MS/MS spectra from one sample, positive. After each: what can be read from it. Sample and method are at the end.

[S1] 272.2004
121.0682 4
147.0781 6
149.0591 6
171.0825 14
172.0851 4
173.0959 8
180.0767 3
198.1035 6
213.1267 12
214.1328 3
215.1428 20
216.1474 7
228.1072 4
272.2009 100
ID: The ion is C18H26NO+. tR 201 s.

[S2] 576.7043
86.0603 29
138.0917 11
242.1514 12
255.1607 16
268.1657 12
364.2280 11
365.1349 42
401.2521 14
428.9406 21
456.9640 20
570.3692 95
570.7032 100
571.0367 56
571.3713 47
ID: Low-mass fragments fit 86.0603 C4H8NO+. tR 201 s.

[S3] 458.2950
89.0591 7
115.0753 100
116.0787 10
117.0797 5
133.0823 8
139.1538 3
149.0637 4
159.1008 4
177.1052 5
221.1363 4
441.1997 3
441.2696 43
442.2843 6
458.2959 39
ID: Low-mass fragments fit 115.0753 C6H11O2+, 89.0591 C4H9O2+. tR 204 s.

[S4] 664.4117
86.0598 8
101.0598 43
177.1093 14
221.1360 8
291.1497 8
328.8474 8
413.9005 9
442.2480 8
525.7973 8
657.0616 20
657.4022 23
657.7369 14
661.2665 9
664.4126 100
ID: Low-mass fragments fit 101.0598 C5H9O2+, 86.0598 C4H8NO+. tR 206 s.

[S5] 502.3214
86.0598 3
89.0593 21 C4H9O2+
115.0752 100 C6H11O2+
116.0784 7
133.0856 16 C6H13O3+
159.0959 3
177.1113 5 C8H17O4+
221.1349 3
247.1559 7
265.1617 3
291.1757 3
485.2940 36 C22H45O11+ loss of NH3
486.3000 12
502.3229 59 C22H48NO11+ (precursor)
ID: Tentatively CCCC(=O)OCCOCCOCCOCCOCCOCCOCCOCCOCCO or a related isomer (C22H44O11, [M+NH4]+). tR 209 s.
Ranked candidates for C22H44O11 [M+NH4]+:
CCCC(=O)OCCOCCOCCOCCOCCOCCOCCOCCOCCO, p=41%
C=COCCOCCOCCOCCOCCOCCOCCOCCOCCOCCO, p=4%
CC(C)C(=O)OCCOCCOCCOCCOCCOCCOCCOCCOCCO (in silico), p=4%
not listed, p=51%

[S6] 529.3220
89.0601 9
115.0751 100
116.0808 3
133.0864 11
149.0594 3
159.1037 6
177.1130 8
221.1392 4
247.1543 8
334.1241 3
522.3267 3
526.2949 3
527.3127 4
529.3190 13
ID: Low-mass fragments fit 115.0751 C6H11O2+, 89.0601 C4H9O2+. tR 213 s.

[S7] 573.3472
89.0592 11 C4H9O2+
115.0751 100 C6H11O2+
116.0790 4
133.0856 16 C6H13O3+
159.1001 9 C8H15O3+
177.1158 9
231.1310 3
233.0737 3
247.1540 5 C12H23O5+
265.1649 5 C12H25O6+
365.1334 17
366.1353 4
460.7939 3
573.3467 12 C26H53O13+ (precursor)
ID: The ion is C26H53O13+. tR 217 s.
Ranked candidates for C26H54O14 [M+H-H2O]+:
HO-PEG13-OH, OCCOCCOCCOCCOCCOCCOCCOCCOCCOCCOCCOCCOCCO, p=30%
not listed, p=70%

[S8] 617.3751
89.0584 9 C4H9O2+
115.0746 100 C6H11O2+
116.0778 10
133.0842 17
159.0996 8
177.1100 14
242.1562 2
247.1470 4 C19H19+
248.1572 3
265.1641 4
309.1839 3
397.2367 3
441.2703 2
617.3774 21 C28H57O14+ (precursor)
ID: Ion formula probably C28H57O14+. Another ion of the same compound would help confirm this. tR 220 s.

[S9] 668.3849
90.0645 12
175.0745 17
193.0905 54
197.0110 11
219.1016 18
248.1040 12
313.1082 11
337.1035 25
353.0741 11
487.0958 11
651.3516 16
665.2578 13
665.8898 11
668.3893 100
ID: Unassigned. tR 220 s.

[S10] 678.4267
89.0595 16 C4H9O2+
115.0750 83 C6H11O2+
116.0819 6
133.0857 14 C6H13O3+
177.1112 11 C8H17O4+
221.1344 4
247.1531 4 C12H23O5+
337.1050 39
338.1061 6
365.1352 62
366.1380 18
661.4008 14 C30H61O15+ loss of NH3
662.3877 3
678.4257 100 C30H64NO15+ (precursor)
ID: Ion formula probably C30H64NO15+. Another ion of the same compound would help confirm this. tR 222 s.

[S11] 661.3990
89.0591 9 C4H9O2+
107.0675 3
115.0751 100 C6H11O2+
116.0777 6
133.0850 19 C6H13O3+
177.1131 8
229.0466 3
247.1556 9
337.1062 4
351.1308 4
353.2109 4
379.2282 4
389.2000 3
661.3994 26 C30H61O15+ (precursor)
ID: Ion C30H61O15+, likely [M+H]+ of C30H60O15; structure open. Likely class: Organooxygen compounds. tR 222 s.
Ranked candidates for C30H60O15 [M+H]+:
C1COCCOCCOCCOCCOCCOCCOCCOCCOCCOCCOCCOCCOCCOCCO1, p=32%
CC1(C)OCC(COCCOCCOCCOCCOCCOCCOCCOCCOCCOCCOCCOCCO)O1, p=14%
C1CCOCCOCCOCCOCCOCCOCCOOCCOCCOCCOCCOCCOCCOCCOC1, p=14%
CC(C)(C)OC(=O)COCCOCCOCCOCCOCCOCCOCCOCCOCCOCCOCCOCCO, p=6%
C=COCCOCCOCCOCCOCCOCCOCCOCCOCCOCCOCCOCCOCCOCCO, p=5%
not listed, p=29%

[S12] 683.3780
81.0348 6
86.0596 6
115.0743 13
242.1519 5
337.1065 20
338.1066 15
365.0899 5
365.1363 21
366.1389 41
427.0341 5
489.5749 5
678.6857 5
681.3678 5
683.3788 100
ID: Ion formula probably C30H60NaO15+. Another ion of the same compound would help confirm this. tR 224 s.

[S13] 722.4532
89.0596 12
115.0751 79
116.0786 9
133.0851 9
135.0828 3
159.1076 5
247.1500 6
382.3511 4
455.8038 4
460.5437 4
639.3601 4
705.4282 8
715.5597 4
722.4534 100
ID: Low-mass fragments fit 115.0751 C6H11O2+, 89.0596 C4H9O2+. Often a marker: 89.0596 (polyethylene glycol unit); isomers are possible. tR 225 s.

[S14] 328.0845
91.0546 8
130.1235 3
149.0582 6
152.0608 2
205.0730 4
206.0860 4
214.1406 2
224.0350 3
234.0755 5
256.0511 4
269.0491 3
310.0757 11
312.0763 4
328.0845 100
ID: Low-mass fragments fit 91.0546 C7H7+. Often a marker: 91.0546 (benzyl or tropylium); isomers are possible. tR 225 s.

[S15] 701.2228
217.1243 6 C11H21O2S+
223.0601 100
224.0632 19
337.1108 8
355.2688 6
365.1338 9
381.0941 8
408.0570 7
519.3287 7
577.1715 8
578.1699 12
690.4958 9
697.4316 7
701.2189 25 C35H34N8NaO5S+ (precursor)
ID: Ion formula probably C35H34N8NaO5S+. Another ion of the same compound would help confirm this. tR 248 s.

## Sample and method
Organism: Homo sapiens
Acquired on: maXis
Study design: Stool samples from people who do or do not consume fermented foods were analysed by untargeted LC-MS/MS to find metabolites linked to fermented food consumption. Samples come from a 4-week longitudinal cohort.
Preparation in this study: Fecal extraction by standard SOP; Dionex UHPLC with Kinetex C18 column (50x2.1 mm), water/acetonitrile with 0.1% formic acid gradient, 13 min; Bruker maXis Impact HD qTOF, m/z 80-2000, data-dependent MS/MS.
Material: feces
Dataset: Danone fermentation study
